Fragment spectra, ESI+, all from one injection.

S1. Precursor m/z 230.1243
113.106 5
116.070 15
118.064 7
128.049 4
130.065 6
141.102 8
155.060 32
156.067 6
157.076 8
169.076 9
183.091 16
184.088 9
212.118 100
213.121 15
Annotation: By mass alone: 113.106 C6H13N2+. Elutes at 2.2 min.

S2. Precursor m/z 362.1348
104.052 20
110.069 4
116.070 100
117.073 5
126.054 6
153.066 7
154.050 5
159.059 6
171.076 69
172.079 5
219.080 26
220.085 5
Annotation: [M+H]+ of C14H23N3O6S; a weak lead is Asp-Met-Pro, CSCCC(NC(=O)C(N)CC(=O)O)C(=O)N1CCCC1C(=O)O or something close to it. (p = 0.52). Elutes at 2.6 min.
Annotated peaks: 104.052: C4H10NS+; 110.069: C5H8N3+; 116.070: C5H10NO2+; 126.054: C6H8NO2+; 153.066: C7H9N2O2+; 154.050: C7H8NO3+; 159.059: C6H11N2OS+; 171.076: C7H11N2O3+; 219.080: C8H15N2O3S+
Candidates for C14H23N3O6S [M+H]+, with the chance of each: Asp-Met-Pro, CSCCC(NC(=O)C(N)CC(=O)O)C(=O)N1CCCC1C(=O)O, p=41%; Met-Asp-Pro, CSCCC(N)C(=O)NC(CC(=O)O)C(=O)N1CCCC1C(=O)O, p=4%; other, p=55%

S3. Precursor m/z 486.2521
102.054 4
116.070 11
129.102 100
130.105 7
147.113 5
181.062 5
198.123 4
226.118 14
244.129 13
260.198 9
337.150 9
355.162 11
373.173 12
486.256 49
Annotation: Tentative composition C21H36N5O8+. (p = 0.80). Elutes at 2.5 min.
Annotated peaks: 116.070: C5H10NO2+; 147.113: C6H15N2O2+; 198.123: C9H16N3O2+; 226.118: C10H16N3O3+; 486.256: precursor

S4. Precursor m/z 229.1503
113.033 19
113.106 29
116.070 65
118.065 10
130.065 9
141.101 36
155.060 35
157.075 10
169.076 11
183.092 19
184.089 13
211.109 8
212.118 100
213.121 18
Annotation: No confident match or formula. Elutes at 2.1 min.

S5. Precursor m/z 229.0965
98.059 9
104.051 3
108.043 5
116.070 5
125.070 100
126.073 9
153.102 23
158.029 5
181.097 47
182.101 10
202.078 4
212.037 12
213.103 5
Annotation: C10H17N2O2S+; most likely C10H16N2O2S as [M+H]+. No structure assigned. This scan alone may not settle the call. (p = 0.80). Elutes at 2.8 min.
Annotated peaks: 98.059: C5H8NO+; 108.043: C6H6NO+; 116.070: C5H10NO2+; 125.070: C6H9N2O+; 153.102: C8H13N2O+ loss of C2H4OS; 181.097: C9H13N2O2+ loss of CH4S
Candidates for C10H16N2O2S [M+H]+, with the chance of each: cyclo(methionylpropyl), CSCCC1NC(=O)C2CCCN2C1=O, p=38%; other, p=62%

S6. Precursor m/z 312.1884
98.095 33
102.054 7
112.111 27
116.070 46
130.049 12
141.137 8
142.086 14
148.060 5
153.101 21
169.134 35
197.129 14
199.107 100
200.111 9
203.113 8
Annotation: By mass alone: 141.137 C8H17N2+, 116.070 C5H10NO2+, 112.111 C7H14N+, 102.054 C4H8NO2+, 98.095 C6H12N+. Formula candidates: C15H26N3O4+ (score 0.17, explains 91%). Elutes at 2.5 min.

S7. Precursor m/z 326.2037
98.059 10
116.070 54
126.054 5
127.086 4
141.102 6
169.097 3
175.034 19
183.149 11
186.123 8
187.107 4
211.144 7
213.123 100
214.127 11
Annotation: [M+H]+ of C16H27N3O4; a weak lead is Ile-Pro-Pro, CCC(C)C(N)C(=O)N1CCCC1C(=O)N1CCCC1C(=O)O or something close to it. (p = 0.52). Elutes at 1.7 min.
Annotated peaks: 98.059: C5H8NO+; 116.070: C5H10NO2+; 126.054: C6H8NO2+; 141.102: C7H13N2O+; 183.149: C10H19N2O+; 186.123: C8H16N3O2+; 211.144: C11H19N2O2+; 213.123: C10H17N2O3+
Candidates for C16H27N3O4 [M+H]+, with the chance of each: Ile-Pro-Pro, CCC(C)C(N)C(=O)N1CCCC1C(=O)N1CCCC1C(=O)O, p=38%; Leu-Pro-Pro, CC(C)CC(N)C(=O)N1CCCC1C(=O)N1CCCC1C(=O)O, p=30%; other, p=32%

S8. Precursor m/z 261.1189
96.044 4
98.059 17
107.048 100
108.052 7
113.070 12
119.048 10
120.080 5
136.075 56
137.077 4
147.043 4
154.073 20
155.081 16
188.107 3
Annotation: Likely cyclo(tyrosyl-prolyl), O=C1NC(Cc2ccc(O)cc2)C(=O)N2CCCC12 or a close isomer (C14H16N2O3, [M+H]+). (p = 0.87). Elutes at 2.1 min.
Annotated peaks: 96.044: C5H6NO+; 98.059: C5H8NO+; 107.048: C7H7O+; 113.070: C5H9N2O+; 119.048: C8H7O+; 120.080: C8H10N+; 136.075: C8H10NO+; 155.081: C7H11N2O2+
Candidates for C14H16N2O3 [M+H]+, with the chance of each: cyclo(tyrosyl-prolyl), O=C1NC(Cc2ccc(O)cc2)C(=O)N2CCCC12, p=87%; O=C1NC2CCCN(C2=O)C1Cc1ccc(O)cc1, p=4%; other, p=9%

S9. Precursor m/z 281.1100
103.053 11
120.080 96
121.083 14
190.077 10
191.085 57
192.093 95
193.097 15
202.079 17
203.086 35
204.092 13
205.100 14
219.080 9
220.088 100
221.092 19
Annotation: Composition C13H17N2O5+; not identified further. This scan alone may not settle the call. Some main peaks are unassigned, so the spectrum may be mixed. Elutes at 2.0 min.

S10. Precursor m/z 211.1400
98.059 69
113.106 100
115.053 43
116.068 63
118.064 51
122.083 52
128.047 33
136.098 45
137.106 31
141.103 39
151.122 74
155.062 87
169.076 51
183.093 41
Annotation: By mass alone: 116.068 C5H10NO2+, 113.106 C6H13N2+. Elutes at 2.0 min.

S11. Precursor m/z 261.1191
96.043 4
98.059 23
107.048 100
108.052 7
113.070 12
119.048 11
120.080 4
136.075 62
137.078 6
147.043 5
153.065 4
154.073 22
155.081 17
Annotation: Likely cyclo(tyrosyl-prolyl), O=C1NC(Cc2ccc(O)cc2)C(=O)N2CCCC12 or a close isomer (C14H16N2O3, [M+H]+). Likely class: Carboxylic acids and derivatives. (p = 0.87). Elutes at 1.9 min.
Annotated peaks: 98.059: C5H8NO+; 107.048: C7H7O+; 113.070: C5H9N2O+; 119.048: C8H7O+; 136.075: C8H10NO+; 147.043: C9H7O2+; 155.081: C7H11N2O2+
Candidates for C14H16N2O3 [M+H]+, with the chance of each: cyclo(tyrosyl-prolyl), O=C1NC(Cc2ccc(O)cc2)C(=O)N2CCCC12, p=87%; O=C1NC2CCCN(C2=O)C1Cc1ccc(O)cc1, p=4%; other, p=9%

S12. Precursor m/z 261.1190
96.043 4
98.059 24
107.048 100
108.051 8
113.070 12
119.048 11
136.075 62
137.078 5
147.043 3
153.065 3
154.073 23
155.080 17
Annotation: Likely cyclo(tyrosyl-prolyl), O=C1NC(Cc2ccc(O)cc2)C(=O)N2CCCC12 or a close isomer (C14H16N2O3, [M+H]+). (p = 0.87). Elutes at 2.4 min.
Annotated peaks: 98.059: C5H8NO+; 107.048: C7H7O+; 113.070: C5H9N2O+; 119.048: C8H7O+; 136.075: C8H10NO+; 155.080: C7H11N2O2+
Candidates for C14H16N2O3 [M+H]+, with the chance of each: cyclo(tyrosyl-prolyl), O=C1NC(Cc2ccc(O)cc2)C(=O)N2CCCC12, p=87%; O=C1NC2CCCN(C2=O)C1Cc1ccc(O)cc1, p=4%; other, p=9%

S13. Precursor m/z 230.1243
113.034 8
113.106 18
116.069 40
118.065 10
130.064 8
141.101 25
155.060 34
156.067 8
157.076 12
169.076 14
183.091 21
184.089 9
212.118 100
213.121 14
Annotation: By mass alone: 113.106 C6H13N2+. Elutes at 1.9 min.

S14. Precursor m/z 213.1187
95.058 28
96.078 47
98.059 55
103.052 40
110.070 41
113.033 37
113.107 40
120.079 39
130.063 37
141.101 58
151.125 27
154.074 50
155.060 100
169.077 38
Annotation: By mass alone: 113.107 C6H13N2+. Elutes at 1.8 min.

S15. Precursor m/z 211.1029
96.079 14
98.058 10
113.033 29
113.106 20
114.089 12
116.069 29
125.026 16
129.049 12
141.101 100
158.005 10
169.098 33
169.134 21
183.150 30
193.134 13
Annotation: By mass alone: 116.069 C5H10NO2+, 113.106 C6H13N2+. Elutes at 2.1 min.

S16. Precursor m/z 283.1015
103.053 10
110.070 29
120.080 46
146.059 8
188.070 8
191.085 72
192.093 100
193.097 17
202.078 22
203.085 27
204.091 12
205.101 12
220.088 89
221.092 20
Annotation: Composition C14H16N2NaO3+; not identified further. This ion alone may not settle the call. Some main peaks are unassigned, so the spectrum may be mixed. Elutes at 1.7 min.

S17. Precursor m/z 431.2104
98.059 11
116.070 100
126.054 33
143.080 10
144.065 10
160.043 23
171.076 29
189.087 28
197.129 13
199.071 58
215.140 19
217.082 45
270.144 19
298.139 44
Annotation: C18H31N4O8+; most likely C18H30N4O8 as [M+H]+. No structure assigned. (p = 0.86). Elutes at 2.3 min.
Annotated peaks: 98.059: C5H8NO+; 116.070: C5H10NO2+; 126.054: C6H8NO2+; 143.080: C6H11N2O2+; 144.065: C6H10NO3+; 171.076: C7H11N2O3+; 189.087: C7H13N2O4+; 197.129: C10H17N2O2+; 199.071: C8H11N2O4+; 217.082: C8H13N2O5+; 298.139: C13H20N3O5+

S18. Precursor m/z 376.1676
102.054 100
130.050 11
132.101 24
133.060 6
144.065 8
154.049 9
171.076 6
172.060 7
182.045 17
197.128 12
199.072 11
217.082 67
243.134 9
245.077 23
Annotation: C15H26N3O8+; most likely C15H25N3O8 as [M+H]+. No structure assigned. (p = 0.97). Elutes at 2.3 min.
Annotated peaks: 102.054: C4H8NO2+; 130.050: C5H8NO3+; 132.101: C6H14NO2+; 133.060: C4H9N2O3+; 144.065: C6H10NO3+; 154.049: C7H8NO3+; 171.076: C7H11N2O3+; 172.060: C7H10NO4+; 182.045: C8H8NO4+; 197.128: C10H17N2O2+; 243.134: C11H19N2O4+
Candidates for C15H25N3O8 [M+H]+, with the chance of each: Asp-Glu-Ile, CCC(C)C(NC(=O)C(CCC(=O)O)NC(=O)C(N)CC(=O)O)C(=O)O, p=7%; Asp-Glu-Leu, CC(C)CC(NC(=O)C(CCC(=O)O)NC(=O)C(N)CC(=O)O)C(=O)O, p=6%; other, p=87%

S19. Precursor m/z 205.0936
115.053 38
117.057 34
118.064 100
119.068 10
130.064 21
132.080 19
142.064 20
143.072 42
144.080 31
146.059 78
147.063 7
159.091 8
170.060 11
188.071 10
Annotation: [M+H]+ of C11H12N2O2, probably Tryptophan, NC(Cc1c[nH]c2ccccc12)C(=O)O. (p = 0.71). Elutes at 1.8 min.
Annotated peaks: 115.053: C9H7+ loss of C2H6N2O2; 118.064: C8H8N+ from *c1c[nH]c2ccccc12; 130.064: C9H8N+ indolylmethyl (quinolinium); 132.080: C9H10N+ from *Cc1c[nH]c2ccccc12; 142.064: C10H8N+ loss of CH5NO2; 144.080: C10H10N+ loss of CH3NO2; 146.059: C9H8NO+ loss of C2H5NO; 159.091: C10H11N2+ tryptophan immonium; 170.060: C11H8NO+ loss of H2O + NH3; 188.071: C11H10NO2+ loss of NH3
Candidates for C11H12N2O2 [M+H]+, with the chance of each: Tryptophan, NC(Cc1c[nH]c2ccccc12)C(=O)O, p=71%; other, p=29%

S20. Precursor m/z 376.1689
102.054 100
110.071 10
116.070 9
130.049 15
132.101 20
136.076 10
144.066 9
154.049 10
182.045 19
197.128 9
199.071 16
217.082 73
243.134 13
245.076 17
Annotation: C15H26N3O8+; most likely C15H25N3O8 as [M+H]+. No structure assigned. Likely class: Polypeptides. (p = 0.95). Elutes at 2.0 min.
Annotated peaks: 102.054: C4H8NO2+; 110.071: C5H8N3+; 116.070: C5H10NO2+; 130.049: C5H8NO3+; 132.101: C6H14NO2+; 136.076: C8H10NO+; 144.066: C6H10NO3+; 154.049: C7H8NO3+; 182.045: C8H8NO4+; 197.128: C10H17N2O2+; 199.071: C8H11N2O4+; 217.082: C8H13N2O5+; 243.134: C11H19N2O4+; 245.076: C9H13N2O6+
Candidates for C15H25N3O8 [M+H]+, with the chance of each: Asp-Glu-Ile, CCC(C)C(NC(=O)C(CCC(=O)O)NC(=O)C(N)CC(=O)O)C(=O)O, p=7%; Asp-Glu-Leu, CC(C)CC(NC(=O)C(CCC(=O)O)NC(=O)C(N)CC(=O)O)C(=O)O, p=6%; other, p=87%

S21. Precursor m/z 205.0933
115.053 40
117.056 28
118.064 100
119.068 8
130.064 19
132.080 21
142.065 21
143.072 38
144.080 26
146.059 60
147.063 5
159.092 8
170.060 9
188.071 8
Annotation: [M+H]+ of C11H12N2O2, probably Tryptophan, NC(Cc1c[nH]c2ccccc12)C(=O)O. (p = 0.72). Elutes at 1.8 min.
Annotated peaks: 115.053: C9H7+ loss of C2H6N2O2; 118.064: C8H8N+ from *c1c[nH]c2ccccc12; 130.064: C9H8N+ indolylmethyl (quinolinium); 132.080: C9H10N+ from *Cc1c[nH]c2ccccc12; 142.065: C10H8N+ loss of CH5NO2; 144.080: C10H10N+ loss of CH3NO2; 146.059: C9H8NO+ loss of C2H5NO; 159.092: C10H11N2+ tryptophan immonium; 170.060: C11H8NO+ loss of H2O + NH3; 188.071: C11H10NO2+ loss of NH3
Candidates for C11H12N2O2 [M+H]+, with the chance of each: Tryptophan, NC(Cc1c[nH]c2ccccc12)C(=O)O, p=72%; other, p=28%

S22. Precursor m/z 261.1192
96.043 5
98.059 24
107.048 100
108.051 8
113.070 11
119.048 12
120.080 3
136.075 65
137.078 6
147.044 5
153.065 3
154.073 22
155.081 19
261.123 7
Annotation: Likely cyclo(tyrosyl-prolyl), O=C1NC(Cc2ccc(O)cc2)C(=O)N2CCCC12 or a close isomer (C14H16N2O3, [M+H]+). Likely class: Carboxylic acids and derivatives. (p = 0.87). Elutes at 1.8 min.
Annotated peaks: 96.043: C5H6NO+; 98.059: C5H8NO+; 107.048: C7H7O+; 113.070: C5H9N2O+; 119.048: C8H7O+; 136.075: C8H10NO+; 147.044: C9H7O2+; 155.081: C7H11N2O2+; 261.123: precursor
Candidates for C14H16N2O3 [M+H]+, with the chance of each: cyclo(tyrosyl-prolyl), O=C1NC(Cc2ccc(O)cc2)C(=O)N2CCCC12, p=87%; O=C1NC2CCCN(C2=O)C1Cc1ccc(O)cc1, p=4%; other, p=9%

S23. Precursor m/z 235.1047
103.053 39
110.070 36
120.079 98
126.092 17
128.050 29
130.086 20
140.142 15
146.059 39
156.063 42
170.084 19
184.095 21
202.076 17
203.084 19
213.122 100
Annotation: C12H15N2O3+; most likely C12H14N2O3 as [M+H]+. No structure assigned. This scan alone may not settle the call. (p = 0.71). Elutes at 2.0 min.
Annotated peaks: 103.053: C8H7+; 120.079: C8H10N+; 126.092: C7H12NO+; 128.050: C9H6N+; 130.086: C6H12NO2+; 146.059: C9H8NO+ loss of C3H7NO2; 156.063: C7H10NO3+ loss of C5H5N

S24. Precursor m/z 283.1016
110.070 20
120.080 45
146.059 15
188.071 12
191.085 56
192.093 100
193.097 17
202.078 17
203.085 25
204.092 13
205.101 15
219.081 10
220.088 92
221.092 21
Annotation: Composition C14H16N2NaO3+; not identified further. This ion alone may not settle the call. Elutes at 1.8 min.

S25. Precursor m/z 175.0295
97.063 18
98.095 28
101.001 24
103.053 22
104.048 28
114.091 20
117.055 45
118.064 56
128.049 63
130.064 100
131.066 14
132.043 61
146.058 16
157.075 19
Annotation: Unassigned. Elutes at 1.7 min.

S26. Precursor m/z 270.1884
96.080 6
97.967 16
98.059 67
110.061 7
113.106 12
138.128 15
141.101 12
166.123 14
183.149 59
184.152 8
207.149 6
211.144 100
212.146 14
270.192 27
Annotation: [M+H]+ of C12H23N5O2; a weak lead is cyclo(L-Leu-Arg), CC(C)CC1NC(=O)C(CCCNC(=N)N)NC1=O or something close to it. (p = 0.60). Elutes at 1.8 min.
Annotated peaks: 96.080: C6H10N+; 98.059: C5H8NO+; 110.061: C6H8NO+; 113.106: C6H13N2+; 138.128: C9H16N+; 141.101: C7H13N2O+; 166.123: C10H16NO+; 183.149: C10H19N2O+ loss of C2H5N3O; 211.144: C11H19N2O2+ loss of CH5N3; 270.192: precursor
Candidates for C12H23N5O2 [M+H]+, with the chance of each: cyclo(L-Leu-Arg), CC(C)CC1NC(=O)C(CCCNC(=N)N)NC1=O, p=60%; CCC(C)C1NC(=O)C(CCCNC(=N)N)NC1=O (in silico), p=5%; other, p=35%

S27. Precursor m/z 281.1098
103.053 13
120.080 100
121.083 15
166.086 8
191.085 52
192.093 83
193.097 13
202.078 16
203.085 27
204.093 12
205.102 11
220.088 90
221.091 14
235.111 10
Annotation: Composition C13H17N2O5+; not identified further. This scan alone may not settle the call. Some main peaks are unassigned, so the spectrum may be mixed. Elutes at 2.1 min.

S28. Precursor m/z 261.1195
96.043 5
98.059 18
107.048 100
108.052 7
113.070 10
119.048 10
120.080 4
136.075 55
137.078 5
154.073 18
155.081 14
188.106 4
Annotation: Likely cyclo(tyrosyl-prolyl), O=C1NC(Cc2ccc(O)cc2)C(=O)N2CCCC12 or a close isomer (C14H16N2O3, [M+H]+). (p = 0.87). Elutes at 1.7 min.
Annotated peaks: 96.043: C5H6NO+; 98.059: C5H8NO+; 107.048: C7H7O+; 113.070: C5H9N2O+; 119.048: C8H7O+; 136.075: C8H10NO+; 155.081: C7H11N2O2+
Candidates for C14H16N2O3 [M+H]+, with the chance of each: cyclo(tyrosyl-prolyl), O=C1NC(Cc2ccc(O)cc2)C(=O)N2CCCC12, p=87%; O=C1NC2CCCN(C2=O)C1Cc1ccc(O)cc1, p=4%; other, p=9%

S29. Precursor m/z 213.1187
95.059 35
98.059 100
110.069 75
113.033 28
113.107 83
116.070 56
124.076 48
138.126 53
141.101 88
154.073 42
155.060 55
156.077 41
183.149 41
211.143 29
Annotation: By mass alone: 116.070 C5H10NO2+, 113.107 C6H13N2+. Elutes at 1.8 min.

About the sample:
Species: Photorhabdus or Xenorhabdus
MS platform: impact
Preparation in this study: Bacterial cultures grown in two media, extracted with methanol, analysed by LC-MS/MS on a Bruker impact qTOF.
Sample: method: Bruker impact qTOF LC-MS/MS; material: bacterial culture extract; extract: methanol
Title: PhotoXeno Thai screen
